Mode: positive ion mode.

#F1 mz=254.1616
121.028	54	C7H5O2+ (C4H15N5 lost)
125.075	77
154.078	109
167.042	53
167.122	169
170.951	67
194.128	128
195.078	133
195.113	999	C10H15N2O2+ (CH5N3 lost)
196.113	112
231.906	53
ID: [M+H]+ of C11H19N5O2; a weak lead is Verpacamide A, NC(N)=NCCCC1NC(=O)C2CCCN2C1=O or something close to it. This scan alone may not settle the call. (p = 0.56). Retention 0.5 min.
Chance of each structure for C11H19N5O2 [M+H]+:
Verpacamide A, NC(N)=NCCCC1NC(=O)C2CCCN2C1=O: 56%
other: 44%

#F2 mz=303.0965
197.073	332
198.080	42
215.079	45
225.015	88
225.067	387	C13H9N2O2+ (C2H6O3 lost)
226.071	76
229.061	42	C12H9N2O3+ (C3H6O2 lost)
229.100	75	C13H13N2O2+ (C2H2O3 lost)
238.034	346
239.036	78
241.099	43	C14H13N2O2+ (CH2O3 lost)
243.077	233	C13H11N2O3+ (C2H4O2 lost)
253.058	135
257.089	310
271.071	51	C14H11N2O4+ (CH4O lost)
285.087	999	C15H13N2O4+ (H2O lost)
286.089	244
303.100	62	C15H15N2O5+ (precursor)
ID: Ion C15H15N2O5+, likely [M+H]+ of C15H14N2O5; structure open. (p = 0.80). Retention 3.1 min.

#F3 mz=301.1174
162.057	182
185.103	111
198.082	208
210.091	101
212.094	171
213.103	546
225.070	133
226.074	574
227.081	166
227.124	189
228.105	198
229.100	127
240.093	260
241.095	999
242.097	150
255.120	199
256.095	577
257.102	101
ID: Ion formula C16H17N2O4+; adduct and structure open. This scan alone may not settle the call. Some main peaks are unassigned, so the spectrum may be mixed. Retention 3.3 min.

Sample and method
Source given for the study: animalia
Mass spectrometer: maXis
Preparation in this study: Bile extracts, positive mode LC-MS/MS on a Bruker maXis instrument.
Material: bile
Method: positive mode LC-MS/MS, maXis
Study: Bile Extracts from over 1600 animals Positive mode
